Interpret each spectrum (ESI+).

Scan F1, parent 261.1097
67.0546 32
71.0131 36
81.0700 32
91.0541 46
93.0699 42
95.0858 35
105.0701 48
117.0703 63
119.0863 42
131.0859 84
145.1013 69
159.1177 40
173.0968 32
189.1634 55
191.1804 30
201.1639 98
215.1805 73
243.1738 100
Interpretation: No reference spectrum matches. No formula scored well. By mass alone: 145.1013 C11H13+, 131.0859 C10H11+, 117.0703 C9H9+, 105.0701 C8H9+, 95.0858 C7H11+, 93.0699 C7H9+, 91.0541 C7H7+, 81.0700 C6H9+, 71.0131 C3H3O2+, 67.0546 C5H7+. Often a marker: 91.0541 (benzyl or tropylium); isomers are possible. The spectrum may be mixed. Observed at 11.2 min. CE 32.

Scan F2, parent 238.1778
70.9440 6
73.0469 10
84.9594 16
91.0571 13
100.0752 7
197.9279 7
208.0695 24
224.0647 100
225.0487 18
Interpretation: Ion formula probably C12H25NNaO2+. Another ion of the same compound would help confirm this. Observed at 11.2 min. CE 32.

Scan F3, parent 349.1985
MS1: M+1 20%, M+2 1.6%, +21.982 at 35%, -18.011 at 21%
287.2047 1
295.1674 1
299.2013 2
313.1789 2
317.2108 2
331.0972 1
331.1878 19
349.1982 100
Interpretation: Likely formula C18H30O5 ([M+Na]+, ion C18H30NaO5+). (p = 0.77). Observed at 11.1 min. CE 32.
Structure candidates for C18H30O5 [M+Na]+, most likely first: 2,3-Dinor-PGE1, CCCCCC(O)C=CC1C(O)CC(=O)C1CCCCC(=O)O 0.07; 16-E1c-PhytoP, CCC(O)C=CC1C(O)CC(=O)C1CCCCCCCC(=O)O 0.05; something else 0.88
Assigned peaks: 331.1878 = C18H28NaO4+ (H2O lost); 349.1982 = C18H30NaO5+ precursor

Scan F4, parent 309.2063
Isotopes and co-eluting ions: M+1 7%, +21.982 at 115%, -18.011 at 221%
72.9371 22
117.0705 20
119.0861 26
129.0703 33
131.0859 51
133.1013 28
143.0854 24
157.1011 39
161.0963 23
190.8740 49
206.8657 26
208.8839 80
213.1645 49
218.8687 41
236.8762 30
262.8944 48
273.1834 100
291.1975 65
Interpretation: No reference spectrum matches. No formula scored well. By mass alone: 133.1013 C10H13+, 131.0859 C10H11+, 119.0861 C9H11+, 117.0705 C9H9+. Observed at 11.1 min. CE 32.

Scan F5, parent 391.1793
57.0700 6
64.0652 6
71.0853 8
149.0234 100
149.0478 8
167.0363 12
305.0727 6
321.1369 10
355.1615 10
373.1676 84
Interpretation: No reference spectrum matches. No formula scored well. By mass alone: 71.0853 C5H11+, 57.0700 C4H9+. The spectrum may be mixed. Observed at 11.1 min. CE 32.

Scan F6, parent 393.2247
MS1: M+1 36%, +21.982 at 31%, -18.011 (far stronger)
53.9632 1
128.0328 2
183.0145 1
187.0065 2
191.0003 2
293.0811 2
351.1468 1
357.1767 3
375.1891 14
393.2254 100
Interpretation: Composition C20H34NaO6+; not identified further. A better scan would help confirm this. Observed at 11.1 min. CE 32.

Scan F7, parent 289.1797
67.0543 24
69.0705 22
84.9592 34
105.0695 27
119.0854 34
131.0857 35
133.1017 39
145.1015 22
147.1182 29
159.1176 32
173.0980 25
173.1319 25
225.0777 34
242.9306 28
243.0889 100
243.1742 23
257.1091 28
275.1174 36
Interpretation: Composition C18H25O3+; not identified further. A better scan would help confirm this. (p = 0.96) The spectrum may be mixed. Observed at 11.2 min. CE 32.
Assigned peaks: 67.0543 = C5H7+; 69.0705 = C5H9+; 105.0695 = C8H9+; 119.0854 = C9H11+; 131.0857 = C10H11+; 133.1017 = C10H13+; 145.1015 = C11H13+; 159.1176 = C12H15+; 173.1319 = C13H17+; 243.1742 = C17H23O+ (CH2O2 lost)

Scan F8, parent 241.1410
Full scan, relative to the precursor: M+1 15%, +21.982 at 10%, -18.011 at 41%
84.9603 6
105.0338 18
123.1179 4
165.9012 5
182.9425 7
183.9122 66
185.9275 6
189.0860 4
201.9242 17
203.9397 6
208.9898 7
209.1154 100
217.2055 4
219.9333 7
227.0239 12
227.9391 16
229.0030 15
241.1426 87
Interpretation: Ion formula probably C11H22NaO4+. A better scan would help confirm this. Observed at 11.1 min. CE 32.

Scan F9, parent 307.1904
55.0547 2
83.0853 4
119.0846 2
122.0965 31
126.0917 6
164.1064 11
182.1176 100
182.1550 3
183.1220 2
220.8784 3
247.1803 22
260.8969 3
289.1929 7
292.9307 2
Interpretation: Composition C18H27O4+; not identified further. A better scan would help confirm this. Much of the strong signal is not assigned to this ion. The spectrum may be mixed. Observed at 11.2 min. CE 32.

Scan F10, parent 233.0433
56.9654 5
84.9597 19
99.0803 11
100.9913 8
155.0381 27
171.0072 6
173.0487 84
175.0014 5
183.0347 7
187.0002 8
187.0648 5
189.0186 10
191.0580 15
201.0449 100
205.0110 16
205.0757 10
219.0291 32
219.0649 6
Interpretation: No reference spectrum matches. No formula scored well. The spectrum may be mixed. Observed at 11.2 min. CE 32.

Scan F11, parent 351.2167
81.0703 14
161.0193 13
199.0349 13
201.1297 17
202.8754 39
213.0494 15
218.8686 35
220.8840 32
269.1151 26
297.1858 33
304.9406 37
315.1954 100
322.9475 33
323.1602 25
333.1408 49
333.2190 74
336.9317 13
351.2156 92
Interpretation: Composition C20H31O5+; not identified further. Much of the strong signal is not assigned to this ion. The spectrum may be mixed. Observed at 11.2 min. CE 32.

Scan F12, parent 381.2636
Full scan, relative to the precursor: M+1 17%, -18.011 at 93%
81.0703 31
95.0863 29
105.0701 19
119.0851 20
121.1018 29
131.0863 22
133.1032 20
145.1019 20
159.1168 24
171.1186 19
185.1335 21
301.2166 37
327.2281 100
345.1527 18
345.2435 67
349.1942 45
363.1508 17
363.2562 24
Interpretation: Composition C22H37O5+; not identified further. (p = 1.00). Observed at 11.1 min. CE 32.
Assigned peaks: 81.0703 = C6H9+; 95.0863 = C7H11+; 105.0701 = C8H9+; 119.0851 = C9H11+; 121.1018 = C9H13+; 131.0863 = C10H11+; 145.1019 = C11H13+; 159.1168 = C12H15+; 185.1335 = C14H17+; 301.2166 = C20H29O2+ (C2H8O3 lost); 345.2435 = C22H33O3+ (2 H2O lost)

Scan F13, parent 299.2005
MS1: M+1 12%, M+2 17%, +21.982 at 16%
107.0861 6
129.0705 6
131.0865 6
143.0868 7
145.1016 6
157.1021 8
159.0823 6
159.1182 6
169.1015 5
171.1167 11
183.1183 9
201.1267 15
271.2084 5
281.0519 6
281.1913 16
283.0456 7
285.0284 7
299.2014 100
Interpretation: Ion formula probably C20H27O2+. A better scan would help confirm this. Observed at 11.2 min. CE 32.

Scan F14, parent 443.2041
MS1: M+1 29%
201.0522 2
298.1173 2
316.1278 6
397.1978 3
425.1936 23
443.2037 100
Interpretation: Ion formula probably C23H32NaO7+. (p = 0.76). Observed at 11.2 min. CE 32.
Structure candidates for C23H32O7 [M+Na]+, most likely first: O=C(O)C1(CCCCCc2cc(O)c(CCCCC3(C(=O)O)CC3)c(O)c2O)CC1 0.10; O=C(O)C1(CCCCCc2c(O)cc(CCCCC3(C(=O)O)CC3)c(O)c2O)CC1 0.10; O=C(O)C1(CCCCCc2c(O)c(O)cc(CCCCC3(C(=O)O)CC3)c2O)CC1 0.09; O=C(O)C1(CCCCCc2c(O)c(O)cc(O)c2CCCCC2(C(=O)O)CC2)CC1 0.09; O=C(O)C1(CCCCCc2c(CCCCC3(C(=O)O)CC3)cc(O)c(O)c2O)CC1 0.08; something else 0.54
Assigned peaks: 201.0522 = C10H10NaO3+; 316.1278 = C16H21NaO5+•; 397.1978 = C22H30NaO5+ (CH2O2 lost); 425.1936 = C23H30NaO6+ (H2O lost); 443.2037 = C23H32NaO7+ precursor

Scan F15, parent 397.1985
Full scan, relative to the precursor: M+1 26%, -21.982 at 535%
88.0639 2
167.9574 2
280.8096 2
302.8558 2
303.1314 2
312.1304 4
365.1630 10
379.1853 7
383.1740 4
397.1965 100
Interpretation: Composition C22H30NaO5+; not identified further. A better scan would help confirm this. Observed at 11.2 min. CE 32.

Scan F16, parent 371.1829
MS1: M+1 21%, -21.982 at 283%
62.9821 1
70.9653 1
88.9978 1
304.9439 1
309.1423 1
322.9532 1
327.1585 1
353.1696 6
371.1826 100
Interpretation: Composition C20H28NaO5+; not identified further. A better scan would help confirm this. Observed at 11.1 min. CE 32.

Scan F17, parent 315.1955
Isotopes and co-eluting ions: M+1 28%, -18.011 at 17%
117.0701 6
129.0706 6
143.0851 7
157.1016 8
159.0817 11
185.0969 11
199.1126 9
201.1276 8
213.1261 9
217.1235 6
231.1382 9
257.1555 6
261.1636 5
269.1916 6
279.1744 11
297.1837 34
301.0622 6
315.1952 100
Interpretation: Composition C20H27O3+; not identified further. (p = 1.00). Observed at 11.2 min. CE 32.
Structure candidates for C20H28O4 [M+H-H2O]+, most likely first: PGB3 (LMFA03010141), CCC=CCC(O)C=CC1=C(CC=CCCCC(=O)O)C(=O)CC1 0.15; something else 0.85
Assigned peaks: 117.0701 = C9H9+; 129.0706 = C10H9+; 143.0851 = C11H11+; 157.1016 = C12H13+; 185.0969 = C13H13O+; 199.1126 = C14H15O+; 201.1276 = C14H17O+; 217.1235 = C14H17O2+ (C6H10O lost); 231.1382 = C15H19O2+ (C5H8O lost); 261.1636 = C20H21+ (3 H2O lost); 279.1744 = C20H23O+ (2 H2O lost); 315.1952 = C20H27O3+ precursor

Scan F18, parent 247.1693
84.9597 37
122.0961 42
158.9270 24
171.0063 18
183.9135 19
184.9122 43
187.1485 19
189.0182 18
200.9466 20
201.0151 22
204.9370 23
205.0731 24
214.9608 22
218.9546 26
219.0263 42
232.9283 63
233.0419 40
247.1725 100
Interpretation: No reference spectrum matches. No formula scored well. Precursor loses C2H4O2 to 187.1485. The spectrum may be mixed. Observed at 11.2 min. CE 32.

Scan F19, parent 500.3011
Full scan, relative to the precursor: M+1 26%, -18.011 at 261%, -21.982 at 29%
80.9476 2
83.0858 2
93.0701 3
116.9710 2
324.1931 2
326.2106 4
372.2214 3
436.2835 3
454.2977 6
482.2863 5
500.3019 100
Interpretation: Likely formula C29H41NO6 ([M+H]+, ion C29H42NO6+). Observed at 11.2 min. CE 32.

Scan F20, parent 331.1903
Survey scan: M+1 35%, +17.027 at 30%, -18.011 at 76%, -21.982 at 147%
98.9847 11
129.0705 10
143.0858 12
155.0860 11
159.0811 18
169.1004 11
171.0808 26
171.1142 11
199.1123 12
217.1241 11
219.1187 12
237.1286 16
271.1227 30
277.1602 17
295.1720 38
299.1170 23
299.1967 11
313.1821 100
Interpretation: Ion formula probably C20H27O4+. Observed at 11.2 min. CE 32.

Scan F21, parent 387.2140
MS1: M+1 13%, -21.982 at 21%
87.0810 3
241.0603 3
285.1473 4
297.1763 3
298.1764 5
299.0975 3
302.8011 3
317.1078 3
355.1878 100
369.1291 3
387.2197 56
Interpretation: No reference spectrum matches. Ranked ion formulas (unconfirmed): C21H32NaO5+, score 0.18. Precursor loses CH4O to 355.1878. Observed at 11.2 min. CE 32.

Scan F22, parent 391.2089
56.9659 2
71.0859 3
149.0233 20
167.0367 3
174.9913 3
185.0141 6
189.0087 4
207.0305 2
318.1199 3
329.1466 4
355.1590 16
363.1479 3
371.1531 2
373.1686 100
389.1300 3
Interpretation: Ion formula probably C20H32NaO6+. A better scan would help confirm this. The spectrum may be mixed. Observed at 11.1 min. CE 32.

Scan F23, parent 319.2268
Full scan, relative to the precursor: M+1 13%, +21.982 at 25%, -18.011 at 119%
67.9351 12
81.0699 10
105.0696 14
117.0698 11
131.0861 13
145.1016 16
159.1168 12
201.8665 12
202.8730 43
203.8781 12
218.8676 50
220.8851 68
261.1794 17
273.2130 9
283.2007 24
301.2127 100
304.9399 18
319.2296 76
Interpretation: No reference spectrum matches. No formula scored well. By mass alone: 159.1168 C12H15+, 145.1016 C11H13+, 131.0861 C10H11+, 117.0698 C9H9+, 105.0696 C8H9+, 81.0699 C6H9+. Observed at 11.1 min. CE 32.

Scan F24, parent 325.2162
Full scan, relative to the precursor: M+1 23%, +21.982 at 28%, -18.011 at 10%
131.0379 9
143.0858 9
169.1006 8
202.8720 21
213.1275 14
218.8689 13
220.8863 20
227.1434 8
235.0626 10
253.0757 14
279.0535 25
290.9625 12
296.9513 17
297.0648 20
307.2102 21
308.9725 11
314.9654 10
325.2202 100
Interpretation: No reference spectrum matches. No formula scored well. By mass alone: 143.0858 C11H11+. Observed at 11.2 min. CE 32.

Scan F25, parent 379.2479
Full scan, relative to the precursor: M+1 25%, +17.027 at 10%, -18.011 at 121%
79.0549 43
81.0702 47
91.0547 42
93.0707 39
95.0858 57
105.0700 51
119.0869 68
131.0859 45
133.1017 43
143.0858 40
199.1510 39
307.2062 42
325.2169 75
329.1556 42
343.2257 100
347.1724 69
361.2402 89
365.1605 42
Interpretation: Composition C22H35O5+; not identified further. (p = 0.98). Observed at 11.2 min. CE 32.
Assigned peaks: 79.0549 = C6H7+; 81.0702 = C6H9+; 91.0547 = C7H7+; 93.0707 = C7H9+; 95.0858 = C7H11+; 105.0700 = C8H9+; 131.0859 = C10H11+; 133.1017 = C10H13+; 143.0858 = C11H11+; 307.2062 = C22H27O+ (H8O4 lost); 325.2169 = C22H29O2+ (3 H2O lost)

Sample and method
Organism: Homo sapiens
MS platform: Thermo Q Exactive HF-X Orbitrap
Material: seminal plasma
Clinical group: normal semen quality
Birth outcome: Not-live birth
This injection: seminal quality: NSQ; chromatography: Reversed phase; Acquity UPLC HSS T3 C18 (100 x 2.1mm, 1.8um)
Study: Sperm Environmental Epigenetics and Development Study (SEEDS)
